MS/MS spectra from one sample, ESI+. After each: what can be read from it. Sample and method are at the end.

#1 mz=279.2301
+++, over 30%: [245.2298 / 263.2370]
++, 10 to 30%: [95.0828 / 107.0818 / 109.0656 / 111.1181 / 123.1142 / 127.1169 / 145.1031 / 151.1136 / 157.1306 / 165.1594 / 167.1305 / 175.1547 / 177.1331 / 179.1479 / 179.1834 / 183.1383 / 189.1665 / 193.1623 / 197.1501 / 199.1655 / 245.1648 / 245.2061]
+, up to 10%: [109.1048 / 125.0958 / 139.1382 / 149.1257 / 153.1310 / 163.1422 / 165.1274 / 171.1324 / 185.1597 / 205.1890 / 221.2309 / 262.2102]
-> Ion formula probably C18H31O2+. Some main peaks are unassigned, so the spectrum may be mixed. It comes off at 7.3 min.

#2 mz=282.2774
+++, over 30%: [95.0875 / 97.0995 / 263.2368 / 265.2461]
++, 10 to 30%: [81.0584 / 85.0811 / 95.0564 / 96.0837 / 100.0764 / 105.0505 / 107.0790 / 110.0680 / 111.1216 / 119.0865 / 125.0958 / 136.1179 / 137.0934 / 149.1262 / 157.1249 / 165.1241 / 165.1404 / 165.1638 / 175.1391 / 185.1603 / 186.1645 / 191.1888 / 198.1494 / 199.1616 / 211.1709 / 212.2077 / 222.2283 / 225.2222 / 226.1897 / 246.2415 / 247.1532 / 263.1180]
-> Low-mass fragments fit 97.0995 C7H13+. It comes off at 7.5 min.

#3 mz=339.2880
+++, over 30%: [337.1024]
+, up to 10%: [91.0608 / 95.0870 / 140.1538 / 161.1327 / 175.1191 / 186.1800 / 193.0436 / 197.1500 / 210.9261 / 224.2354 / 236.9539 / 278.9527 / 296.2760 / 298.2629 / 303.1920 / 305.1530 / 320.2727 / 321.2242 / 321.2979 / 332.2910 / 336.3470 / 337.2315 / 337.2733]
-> The ion is C21H39O3+. This scan alone may not settle the call. Some main peaks are unassigned, so the spectrum may be mixed. It comes off at 7.5 min.

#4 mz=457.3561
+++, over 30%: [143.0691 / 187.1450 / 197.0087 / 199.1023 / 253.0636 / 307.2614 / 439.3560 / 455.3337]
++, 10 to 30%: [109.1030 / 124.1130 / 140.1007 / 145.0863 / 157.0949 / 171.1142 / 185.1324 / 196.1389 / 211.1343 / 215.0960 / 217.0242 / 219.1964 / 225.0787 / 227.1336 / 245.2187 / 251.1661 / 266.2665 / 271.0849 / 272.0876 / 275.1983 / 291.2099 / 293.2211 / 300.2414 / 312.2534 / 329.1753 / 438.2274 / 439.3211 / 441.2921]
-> Low-mass fragments fit 124.1130 C8H14N+, 109.1030 C8H13+. It comes off at 7.5 min.

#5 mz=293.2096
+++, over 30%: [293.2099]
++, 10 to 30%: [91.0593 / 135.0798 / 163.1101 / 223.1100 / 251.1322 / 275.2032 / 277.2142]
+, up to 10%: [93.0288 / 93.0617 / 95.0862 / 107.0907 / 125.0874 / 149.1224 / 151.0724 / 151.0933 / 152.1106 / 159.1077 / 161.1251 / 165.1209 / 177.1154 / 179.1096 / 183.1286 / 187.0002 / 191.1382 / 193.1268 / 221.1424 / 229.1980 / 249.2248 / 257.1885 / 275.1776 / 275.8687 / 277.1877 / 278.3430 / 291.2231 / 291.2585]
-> Ion formula probably C18H29O3+. It comes off at 7.5 min.

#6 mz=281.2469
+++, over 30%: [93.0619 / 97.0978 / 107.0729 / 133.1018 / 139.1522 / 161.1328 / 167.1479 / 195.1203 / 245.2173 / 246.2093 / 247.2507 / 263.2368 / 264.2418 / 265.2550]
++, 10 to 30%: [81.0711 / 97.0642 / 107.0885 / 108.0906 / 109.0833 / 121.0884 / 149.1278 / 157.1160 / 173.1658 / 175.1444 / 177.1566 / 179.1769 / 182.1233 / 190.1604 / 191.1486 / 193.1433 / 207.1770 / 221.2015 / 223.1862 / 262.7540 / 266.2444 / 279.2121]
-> Ion formula probably C18H33O2+. Some main peaks are unassigned, so the spectrum may be mixed. It comes off at 7.5 min.

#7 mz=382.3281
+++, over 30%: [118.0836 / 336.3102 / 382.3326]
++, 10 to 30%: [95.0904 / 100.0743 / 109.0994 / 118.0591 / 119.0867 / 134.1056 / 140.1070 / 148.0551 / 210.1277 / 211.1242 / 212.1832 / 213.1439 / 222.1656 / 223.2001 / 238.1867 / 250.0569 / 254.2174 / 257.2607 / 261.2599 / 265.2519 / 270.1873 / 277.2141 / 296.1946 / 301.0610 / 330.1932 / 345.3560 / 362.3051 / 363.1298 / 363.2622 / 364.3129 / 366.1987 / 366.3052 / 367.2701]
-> The ion is C23H44NO3+. This scan alone may not settle the call. Some main peaks are unassigned, so the spectrum may be mixed. It comes off at 7.5 min.

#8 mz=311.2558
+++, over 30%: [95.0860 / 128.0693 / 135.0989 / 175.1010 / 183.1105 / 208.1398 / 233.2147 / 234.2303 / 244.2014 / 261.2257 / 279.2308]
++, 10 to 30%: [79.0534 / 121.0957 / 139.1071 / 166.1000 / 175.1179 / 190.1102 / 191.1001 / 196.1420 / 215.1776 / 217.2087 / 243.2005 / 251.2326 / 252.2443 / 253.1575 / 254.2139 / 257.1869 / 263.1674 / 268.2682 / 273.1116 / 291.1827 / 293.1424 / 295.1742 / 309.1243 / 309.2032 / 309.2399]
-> Ion formula probably C19H35O3+. This scan alone may not settle the call. It comes off at 7.5 min.

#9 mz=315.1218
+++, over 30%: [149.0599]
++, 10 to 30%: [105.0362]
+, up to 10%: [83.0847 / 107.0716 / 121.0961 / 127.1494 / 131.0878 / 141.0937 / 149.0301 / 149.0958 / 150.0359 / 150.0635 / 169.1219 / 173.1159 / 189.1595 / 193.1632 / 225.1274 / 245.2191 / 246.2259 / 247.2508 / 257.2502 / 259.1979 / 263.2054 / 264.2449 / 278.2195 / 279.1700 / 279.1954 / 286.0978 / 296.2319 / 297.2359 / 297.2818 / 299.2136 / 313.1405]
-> Tentatively Diethylene glycol dibenzoate, O=C(OCCOCCOC(=O)c1ccccc1)c1ccccc1 or a related isomer (C18H18O5, [M+H]+). Estimated probability 0.57. It comes off at 7.6 min.
Peak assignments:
- 83.0847 C6H11+
- 107.0716 C4H11O3+
- 149.0599 C9H9O2+
- 149.0958 C10H13O+
Candidates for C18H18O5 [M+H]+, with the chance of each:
- Diethylene glycol dibenzoate, O=C(OCCOCCOC(=O)c1ccccc1)c1ccccc1, p=43%
- something else, p=57%

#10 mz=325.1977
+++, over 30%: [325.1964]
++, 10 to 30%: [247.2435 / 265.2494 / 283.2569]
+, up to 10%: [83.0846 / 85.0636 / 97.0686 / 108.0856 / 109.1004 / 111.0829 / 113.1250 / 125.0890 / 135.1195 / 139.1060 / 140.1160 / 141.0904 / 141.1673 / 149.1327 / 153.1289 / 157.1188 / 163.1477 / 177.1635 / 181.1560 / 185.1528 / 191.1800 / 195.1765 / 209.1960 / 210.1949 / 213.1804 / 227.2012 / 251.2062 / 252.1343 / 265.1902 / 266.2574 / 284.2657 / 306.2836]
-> Ion formula probably C25H25+. Possibly formed in the source. It comes off at 7.7 min.

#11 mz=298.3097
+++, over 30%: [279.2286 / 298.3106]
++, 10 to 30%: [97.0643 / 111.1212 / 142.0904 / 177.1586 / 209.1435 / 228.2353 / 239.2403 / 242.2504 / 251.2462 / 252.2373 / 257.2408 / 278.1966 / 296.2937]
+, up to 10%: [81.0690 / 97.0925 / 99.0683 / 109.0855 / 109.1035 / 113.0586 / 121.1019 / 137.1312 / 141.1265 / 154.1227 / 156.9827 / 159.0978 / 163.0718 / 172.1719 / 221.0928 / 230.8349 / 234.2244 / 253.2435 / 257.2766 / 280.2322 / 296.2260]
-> Ion formula probably C19H40NO+. It comes off at 7.7 min.

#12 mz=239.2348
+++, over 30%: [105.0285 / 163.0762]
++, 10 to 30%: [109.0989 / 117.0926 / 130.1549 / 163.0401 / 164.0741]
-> Ion formula probably C16H31O+. This scan alone may not settle the call. Some main peaks are unassigned, so the spectrum may be mixed. It comes off at 7.7 min.

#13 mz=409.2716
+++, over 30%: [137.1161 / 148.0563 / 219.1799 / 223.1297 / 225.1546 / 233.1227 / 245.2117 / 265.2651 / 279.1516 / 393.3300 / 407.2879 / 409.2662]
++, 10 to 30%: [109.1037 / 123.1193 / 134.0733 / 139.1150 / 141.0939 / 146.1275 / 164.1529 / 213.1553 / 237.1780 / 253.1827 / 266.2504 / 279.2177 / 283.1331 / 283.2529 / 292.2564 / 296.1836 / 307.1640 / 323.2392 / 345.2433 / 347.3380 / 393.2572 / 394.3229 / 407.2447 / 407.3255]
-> Ion formula probably C25H38NaO3+. This ion alone may not settle the call. Some main peaks are unassigned, so the spectrum may be mixed. It comes off at 7.7 min.

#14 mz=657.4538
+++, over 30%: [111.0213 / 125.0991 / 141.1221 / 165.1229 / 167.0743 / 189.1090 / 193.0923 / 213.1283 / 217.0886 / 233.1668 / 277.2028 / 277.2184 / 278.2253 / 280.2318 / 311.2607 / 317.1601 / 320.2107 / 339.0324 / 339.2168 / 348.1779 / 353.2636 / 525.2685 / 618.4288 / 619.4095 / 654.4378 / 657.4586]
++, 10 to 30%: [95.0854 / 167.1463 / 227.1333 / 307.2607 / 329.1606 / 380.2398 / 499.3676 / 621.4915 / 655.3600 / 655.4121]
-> The ion is C34H66NaO10+. Likely class: Fatty Acyls. This ion alone may not settle the call. Estimated probability 0.93. It comes off at 7.7 min.
Peak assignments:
- 95.0854 C7H11+
- 213.1283 C15H17O+
- 277.2028 C14H29O5+
- 277.2184 C18H29O2+
- 311.2607 C19H35O3+
- 353.2636 C19H38NaO4+
- 499.3676 C28H51O7+
- 657.4586 C34H66NaO10+ (precursor)

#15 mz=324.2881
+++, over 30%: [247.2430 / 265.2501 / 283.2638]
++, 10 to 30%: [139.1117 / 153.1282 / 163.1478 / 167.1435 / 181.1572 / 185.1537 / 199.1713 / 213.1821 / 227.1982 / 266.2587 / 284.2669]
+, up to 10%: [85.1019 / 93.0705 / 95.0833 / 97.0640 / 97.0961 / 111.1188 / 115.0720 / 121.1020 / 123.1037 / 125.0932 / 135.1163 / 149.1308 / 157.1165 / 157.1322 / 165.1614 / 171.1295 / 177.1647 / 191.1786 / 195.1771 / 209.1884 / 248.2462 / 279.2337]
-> Ion formula probably C20H38NO2+. Estimated probability 0.64. It comes off at 7.7 min.
Peak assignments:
- 85.1019 C6H13+
- 93.0705 C7H9+
- 97.0640 C6H9O+
- 121.1020 C9H13+
- 135.1163 C10H15+
- 139.1117 C9H15O+
- 153.1282 C10H17O+
- 163.1478 C12H19+
- 167.1435 C11H19O+
- 177.1647 C13H21+
- 181.1572 C12H21O+
- 185.1537 C11H21O2+
- 191.1786 C14H23+
- 199.1713 C12H23O2+
- 209.1884 C14H25O+
- 227.1982 C14H27O2+ loss of C6H11N
- 247.2430 C18H31+ loss of C2H7NO2
- 265.2501 C18H33O+ loss of C2H5NO
- 279.2337 C18H31O2+ loss of C2H7N
- 283.2638 C18H35O2+ loss of C2H3N

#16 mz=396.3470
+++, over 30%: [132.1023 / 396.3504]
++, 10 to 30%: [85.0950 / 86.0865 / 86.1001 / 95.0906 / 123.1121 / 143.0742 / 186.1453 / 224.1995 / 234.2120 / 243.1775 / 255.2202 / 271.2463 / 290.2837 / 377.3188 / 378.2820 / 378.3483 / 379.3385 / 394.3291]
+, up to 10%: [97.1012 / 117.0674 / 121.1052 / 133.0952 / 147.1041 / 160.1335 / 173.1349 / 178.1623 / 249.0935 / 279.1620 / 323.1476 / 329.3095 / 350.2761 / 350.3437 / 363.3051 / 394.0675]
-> Ion formula probably C24H46NO3+. It comes off at 7.7 min.

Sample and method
Species: Homo sapiens
Mass spectrometer: maXis
Material: skin swab
Method: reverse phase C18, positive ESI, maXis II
Treatment: decomposition of donor body outdoors
Clinical group: deceased
Extract: 80% methanol
Title: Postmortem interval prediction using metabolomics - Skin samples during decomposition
